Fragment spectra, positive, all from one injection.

dict(id="F1", parent_mz=175.0233, ions=[(111.0075, 100, "C5H3O3+ (loss of CH2O2 + H2O)"), (68.9986, 69), (139.0023, 30), (87.0082, 15, "C3H3O3+ (loss of C3H4O3)"), (114.0550, 10), (83.0134, 8, "C4H3O2+ (loss of C2H4O4)"), (112.0089, 7), (129.0191, 6), (140.0055, 6), (84.0441, 5), (128.0710, 5), (156.0558, 3)])
Call: Tentatively Citric acid, O=C(O)CC(O)(CC(=O)O)C(=O)O (C6H8O7, [M+H-H2O]+). This ion alone may not settle the call. Confidence 0.51. RT = 0.3 min

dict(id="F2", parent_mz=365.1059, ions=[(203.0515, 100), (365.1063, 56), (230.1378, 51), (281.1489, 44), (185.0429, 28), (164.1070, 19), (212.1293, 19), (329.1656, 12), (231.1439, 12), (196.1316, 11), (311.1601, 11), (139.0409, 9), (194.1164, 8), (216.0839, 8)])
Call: Ion formula probably C12H22NaO11+. RT = 0.4 min

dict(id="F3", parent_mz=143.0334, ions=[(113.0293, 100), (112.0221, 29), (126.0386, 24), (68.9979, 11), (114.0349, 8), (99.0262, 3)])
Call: Ion formula probably C6H7O4+. Possibly formed in the source. Much of the strong signal is not assigned to this ion. RT = 0.5 min

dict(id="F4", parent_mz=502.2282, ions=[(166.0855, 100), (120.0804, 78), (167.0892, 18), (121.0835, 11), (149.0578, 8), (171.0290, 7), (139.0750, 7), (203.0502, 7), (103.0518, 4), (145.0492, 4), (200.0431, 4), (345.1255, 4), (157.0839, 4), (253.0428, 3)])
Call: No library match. No formula scored well. Small ions: 171.0290 C7H7O5+, 120.0804 C8H10N+. Commonly read as 120.0804 (phenylalanine immonium), though other structures fit. RT = 0.6 min

dict(id="F5", parent_mz=383.1304, ions=[(252.0717, 100, "C9H10N5O4+ (loss of C5H9NO3)"), (383.1309, 38, "C14H19N6O7+ (precursor)"), (192.0508, 22), (162.0776, 19, "C7H8N5+"), (220.1209, 16, "C12H16N2O2+•"), (203.0534, 15, "C6H9N3O5+•"), (234.0588, 14, "C6H10N4O6+•"), (188.0560, 11), (237.0254, 11, "C8H5N4O5+ (loss of C6H14N2O2)"), (253.0820, 11), (206.0646, 10), (297.1429, 9), (136.0631, 8), (202.1108, 7)])
Call: Ion formula probably C14H19N6O7+. Confidence 0.58. RT = 0.7 min

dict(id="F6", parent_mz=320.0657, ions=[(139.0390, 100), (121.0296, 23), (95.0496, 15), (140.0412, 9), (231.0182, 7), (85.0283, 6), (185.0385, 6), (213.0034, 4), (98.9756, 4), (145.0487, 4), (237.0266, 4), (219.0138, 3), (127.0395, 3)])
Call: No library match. No formula scored well. Small ions: 139.0390 C7H7O3+, 95.0496 C6H7O+, 85.0283 C4H5O2+. RT = 0.8 min

dict(id="F7", parent_mz=367.1503, ions=[(188.0707, 100, "C11H10NO2+ (loss of C6H13NO5)"), (146.0600, 64, "C9H8NO+"), (156.0816, 34, "C11H10N+"), (229.0965, 33, "C13H13N2O2+ (loss of C4H10O5)"), (144.0802, 28, "C10H10N+"), (332.1133, 25, "C17H18NO6+ (loss of H2O + NH3)"), (130.0638, 22), (218.0663, 19, "C8H12NO6+ (loss of C9H11NO)"), (172.0613, 19), (203.0519, 16), (303.1326, 15, "C16H19N2O4+ (loss of CH2O2 + H2O)"), (168.0798, 14, "C12H10N+ (loss of C5H13NO7)"), (132.0799, 14, "C9H10N+"), (258.1136, 14)])
Call: [M+H]+ of C17H22N2O7, probably 1-beta-D-Glucopyranosyl-L-tryptophan, NC(Cc1cn(C2OC(CO)C(O)C(O)C2O)c2ccccc12)C(=O)O. Likely class: Nucleoside and nucleotide analogues. Confidence 0.71. RT = 0.9 min.
Ranked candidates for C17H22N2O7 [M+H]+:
  1-beta-D-Glucopyranosyl-L-tryptophan, NC(Cc1cn(C2OC(CO)C(O)C(O)C2O)c2ccccc12)C(=O)O, p=0.71
  Tryptophan 2-C-mannoside, NC(Cc1c(C2OC(CO)C(O)C(O)C2O)[nH]c2ccccc12)C(=O)O, p=0.09
  not listed, p=0.20

dict(id="F8", parent_mz=474.1745, ions=[(345.1306, 100, "C15H17N6O4+ (loss of C5H7NO3)"), (327.1171, 41), (302.1258, 14), (346.1322, 13), (172.0425, 12), (136.0609, 9), (259.1155, 9, "C8H15N6O4+"), (284.1124, 9), (328.1263, 8), (472.2013, 8), (263.1177, 4, "C17H15N2O+"), (109.0289, 4, "C6H5O2+"), (474.1704, 4, "C20H24N7O7+ (precursor)"), (261.0314, 4)])
Call: [M+H]+ of C20H23N7O7, probably Folinic acid, Nc1nc(=O)c2c([nH]1)NCC(CNc1ccc(C(=O)NC(CCC(=O)O)C(=O)O)cc1)N2C=O. Confidence 0.73. RT = 1.1 min.
Ranked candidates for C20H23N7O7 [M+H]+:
  Folinic acid, Nc1nc(=O)c2c([nH]1)NCC(CNc1ccc(C(=O)NC(CCC(=O)O)C(=O)O)cc1)N2C=O, p=0.73
  CN1C(=O)c2nc(N)nc(=O)n2CC1CNc1ccc(C(=O)NC(CCC(=O)O)C(=O)O)cc1, p=0.05
  10-Formyltetrahydrofolate, Nc1nc2c(c(=O)[nH]1)NC(CN(C=O)c1ccc(C(=O)NC(CCC(=O)O)C(=O)O)cc1)CN2, p=0.03
  not listed, p=0.19

dict(id="F9", parent_mz=514.1123, ions=[(207.0278, 100, "C10H7O5+"), (179.0473, 15), (208.0306, 12), (233.0566, 12, "C11H9N2O4+"), (162.0216, 10, "C5H8NO3S+"), (439.0760, 9), (385.0693, 7, "C15H17N2O8S+ (loss of C5H7NO3)"), (282.0368, 6), (327.1382, 5), (337.1056, 5), (129.0649, 4)])
Call: Ion formula probably C20H24N3O11S+. Confidence 0.66. RT = 1.4 min

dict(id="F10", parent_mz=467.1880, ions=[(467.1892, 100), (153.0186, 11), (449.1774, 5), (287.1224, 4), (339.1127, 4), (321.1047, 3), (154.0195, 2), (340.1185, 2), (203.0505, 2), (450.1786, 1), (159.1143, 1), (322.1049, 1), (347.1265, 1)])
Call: Ion formula probably C21H32NaO10+. A better scan would help confirm this. RT = 1.8 min

dict(id="F11", parent_mz=462.2329, ions=[(265.1429, 100, "C15H21O4+ (loss of C6H15NO6)"), (247.1311, 60), (339.1118, 42), (217.1209, 24, "C14H17O2+"), (187.1101, 24), (201.1273, 22, "C14H17O+"), (175.0745, 16, "C11H11O2+"), (229.1192, 15), (266.1462, 15), (153.0180, 14, "C7H5O4+"), (321.1032, 13), (203.1068, 13, "C13H15O2+"), (340.1135, 12), (449.1767, 12)])
Call: Ion formula probably C21H36NO10+. This ion alone may not settle the call. Confidence 0.77. RT = 1.9 min

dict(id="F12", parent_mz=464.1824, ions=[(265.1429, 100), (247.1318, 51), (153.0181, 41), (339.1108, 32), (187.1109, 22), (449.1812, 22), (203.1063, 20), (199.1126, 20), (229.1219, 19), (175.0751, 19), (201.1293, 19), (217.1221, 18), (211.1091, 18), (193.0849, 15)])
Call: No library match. Ranked ion formulas (unconfirmed): C25H26N3O6+ 0.13. RT = 1.9 min

dict(id="F13", parent_mz=445.2078, ions=[(265.1421, 100, "C15H21O4+ (loss of C6H12O6)"), (247.1312, 50), (201.1272, 25, "C14H17O+"), (175.0747, 24, "C11H11O2+"), (203.1042, 20), (199.1114, 18, "C14H15O+"), (217.1220, 17, "C14H17O2+"), (187.1113, 17, "C13H15O+"), (161.0953, 15, "C11H13O+"), (266.1462, 15), (159.0791, 14), (173.1321, 13, "C13H17+"), (211.1121, 13, "C15H15O+"), (175.1094, 13)])
Call: [M+H]+ of C21H32O10; probably dihydrophaseic acid 4-O-glucoside, CC(C=CC1(O)C2(C)COC1(C)CC(OC1OC(CO)C(O)C(O)C1O)C2)=CC(=O)O or a near isomer. Confidence 0.70. RT = 2.0 min.
Ranked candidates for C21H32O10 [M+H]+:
  dihydrophaseic acid 4-O-glucoside, CC(C=CC1(O)C2(C)COC1(C)CC(OC1OC(CO)C(O)C(O)C1O)C2)=CC(=O)O, p=0.70
  not listed, p=0.30

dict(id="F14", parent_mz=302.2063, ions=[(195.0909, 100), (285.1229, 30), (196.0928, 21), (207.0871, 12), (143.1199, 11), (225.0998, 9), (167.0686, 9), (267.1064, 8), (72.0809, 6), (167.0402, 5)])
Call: C14H28N3O4+; most likely C14H27N3O4 as [M+H]+. No structure assigned. Much of the strong signal is not assigned to this ion. RT = 2.7 min

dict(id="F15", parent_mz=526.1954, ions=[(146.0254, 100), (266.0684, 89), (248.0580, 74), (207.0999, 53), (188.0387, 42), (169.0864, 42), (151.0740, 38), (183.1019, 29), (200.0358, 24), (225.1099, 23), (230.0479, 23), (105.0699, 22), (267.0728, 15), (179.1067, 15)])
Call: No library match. No formula scored well. Small ions: 169.0864 C9H13O3+, 105.0699 C8H9+. RT = 2.9 min

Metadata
Source given for the study: food metagenome
Instrument: maXis
This injection: material: mango; extract: ethanol; method: dilution 1x
Dataset: GFOP - Food - Plate16 fruit/veg
MassIVE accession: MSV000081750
